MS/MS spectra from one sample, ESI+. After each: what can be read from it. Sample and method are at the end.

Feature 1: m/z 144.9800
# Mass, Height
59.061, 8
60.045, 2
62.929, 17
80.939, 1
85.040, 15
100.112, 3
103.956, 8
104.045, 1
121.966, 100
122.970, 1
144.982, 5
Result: Likely inorganic or metal-containing ion. A better scan would help confirm this. Estimated probability 0.74. Elutes at 315 s.

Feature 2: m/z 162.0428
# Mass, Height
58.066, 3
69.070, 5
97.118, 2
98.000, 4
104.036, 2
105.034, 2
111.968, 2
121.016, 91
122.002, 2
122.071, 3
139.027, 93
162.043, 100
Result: Reads as calcium adduct ion (CaC2H10N4O2+). Estimated probability 0.67. Elutes at 316 s.

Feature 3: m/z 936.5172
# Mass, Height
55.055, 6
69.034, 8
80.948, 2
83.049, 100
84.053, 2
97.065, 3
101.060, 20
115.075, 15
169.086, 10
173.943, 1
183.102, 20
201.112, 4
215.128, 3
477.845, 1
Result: By mass alone: 69.034 C4H5O+, 55.055 C4H7+. Elutes at 317 s.

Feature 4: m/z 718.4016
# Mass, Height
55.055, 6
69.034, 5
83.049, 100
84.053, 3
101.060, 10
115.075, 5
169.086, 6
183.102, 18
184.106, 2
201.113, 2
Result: Formula candidates: C35H60NO14+ (score 0.38, explains 91%). By mass alone: 55.055 C4H7+. Elutes at 317 s.

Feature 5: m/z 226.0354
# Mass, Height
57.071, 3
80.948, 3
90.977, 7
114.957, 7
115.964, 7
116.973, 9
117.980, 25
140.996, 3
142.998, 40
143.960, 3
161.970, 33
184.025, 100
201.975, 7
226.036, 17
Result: Likely inorganic or metal-containing ion. A better scan would help confirm this. Estimated probability 0.78. Elutes at 318 s.

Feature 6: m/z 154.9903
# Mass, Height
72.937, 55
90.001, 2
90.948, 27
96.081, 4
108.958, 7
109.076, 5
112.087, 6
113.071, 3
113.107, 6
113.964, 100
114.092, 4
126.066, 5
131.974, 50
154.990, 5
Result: Likely inorganic or metal-containing ion. Estimated probability 0.80. Elutes at 319 s.

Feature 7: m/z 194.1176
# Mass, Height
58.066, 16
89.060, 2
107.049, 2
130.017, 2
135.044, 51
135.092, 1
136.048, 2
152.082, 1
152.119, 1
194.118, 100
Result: C11H16NO2+; most likely C11H16NO2 as [M]+. No structure assigned. Estimated probability 0.88. Elutes at 323 s.
Assigned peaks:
- 58.066 = C3H8N+
- 107.049 = C7H7O+ (C4H9NO lost)
- 135.044 = C8H7O2+ (C3H9N lost)
- 194.118 = C11H16NO2+ precursor
Structure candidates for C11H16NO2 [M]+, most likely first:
- (4-carboxyphenyl)methyl-trimethylazanium, C[N+](C)(C)Cc1ccc(C(=O)O)cc1, p=0.57
- (3-carboxyphenyl)methyl-trimethylazanium, C[N+](C)(C)Cc1cccc(C(=O)O)c1, p=0.06
- other, p=0.37

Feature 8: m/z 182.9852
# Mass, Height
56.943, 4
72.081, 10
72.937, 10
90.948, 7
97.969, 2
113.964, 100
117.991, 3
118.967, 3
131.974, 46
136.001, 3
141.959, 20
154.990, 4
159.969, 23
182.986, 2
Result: Likely inorganic or metal-containing ion. Estimated probability 0.80. Elutes at 326 s.

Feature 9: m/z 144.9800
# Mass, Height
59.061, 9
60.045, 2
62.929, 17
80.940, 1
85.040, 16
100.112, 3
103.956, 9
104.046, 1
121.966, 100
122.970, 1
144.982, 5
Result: Likely inorganic or metal-containing ion. A better scan would help confirm this. Estimated probability 0.75. Elutes at 327 s.

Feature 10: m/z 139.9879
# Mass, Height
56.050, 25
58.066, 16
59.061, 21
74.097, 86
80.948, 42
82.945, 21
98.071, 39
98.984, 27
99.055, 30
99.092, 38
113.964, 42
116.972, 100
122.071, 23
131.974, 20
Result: Likely inorganic or metal-containing ion. A better scan would help confirm this. Estimated probability 0.78. Elutes at 327 s.

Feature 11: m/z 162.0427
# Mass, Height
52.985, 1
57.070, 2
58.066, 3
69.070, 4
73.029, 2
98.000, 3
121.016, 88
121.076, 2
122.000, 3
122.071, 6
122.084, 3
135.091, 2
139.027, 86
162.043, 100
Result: Reads as calcium adduct ion (CaC2H10N4O2+). Estimated probability 0.67. Elutes at 327 s.

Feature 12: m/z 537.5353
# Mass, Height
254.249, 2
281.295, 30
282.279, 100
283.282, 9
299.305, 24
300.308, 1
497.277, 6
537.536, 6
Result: [M+H]+ of C34H68N2O2; a weak lead is N-[2-(hexadecanoylamino)ethyl]hexadecanamide, CCCCCCCCCCCCCCCC(=O)NCCNC(=O)CCCCCCCCCCCCCCC or something close to it. Likely class: Fatty Acyls. Estimated probability 0.68. Elutes at 328 s.
Assigned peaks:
- 281.295 = C18H37N2+
- 282.279 = C18H36NO+
- 299.305 = C18H39N2O+
- 537.536 = C34H69N2O2+ precursor
Structure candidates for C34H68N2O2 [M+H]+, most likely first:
- N-[2-(hexadecanoylamino)ethyl]hexadecanamide, CCCCCCCCCCCCCCCC(=O)NCCNC(=O)CCCCCCCCCCCCCCC, p=0.68
- other, p=0.32

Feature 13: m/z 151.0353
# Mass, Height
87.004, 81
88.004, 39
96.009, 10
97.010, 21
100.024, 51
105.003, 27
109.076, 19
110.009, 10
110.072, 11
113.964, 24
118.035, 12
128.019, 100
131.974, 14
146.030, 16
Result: Reads as magnesium adduct ion (MgC5H7N2O2+). Estimated probability 0.64. Elutes at 329 s.

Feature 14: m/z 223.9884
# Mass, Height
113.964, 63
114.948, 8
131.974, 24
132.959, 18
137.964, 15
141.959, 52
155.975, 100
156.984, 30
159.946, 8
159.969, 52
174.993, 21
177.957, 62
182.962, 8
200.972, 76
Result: Likely inorganic or metal-containing ion. Estimated probability 0.80. Elutes at 329 s.

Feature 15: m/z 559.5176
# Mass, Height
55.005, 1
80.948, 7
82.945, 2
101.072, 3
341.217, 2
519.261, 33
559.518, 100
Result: Likely inorganic or metal-containing ion. A better scan would help confirm this. Estimated probability 0.77. Elutes at 330 s.

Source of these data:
Source given for the study: environmental samples
Mass spectrometer: Q Exactive
Preparation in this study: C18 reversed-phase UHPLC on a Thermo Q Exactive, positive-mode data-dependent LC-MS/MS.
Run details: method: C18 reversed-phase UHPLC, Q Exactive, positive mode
Project: EMP 500 Metabolomics
Repository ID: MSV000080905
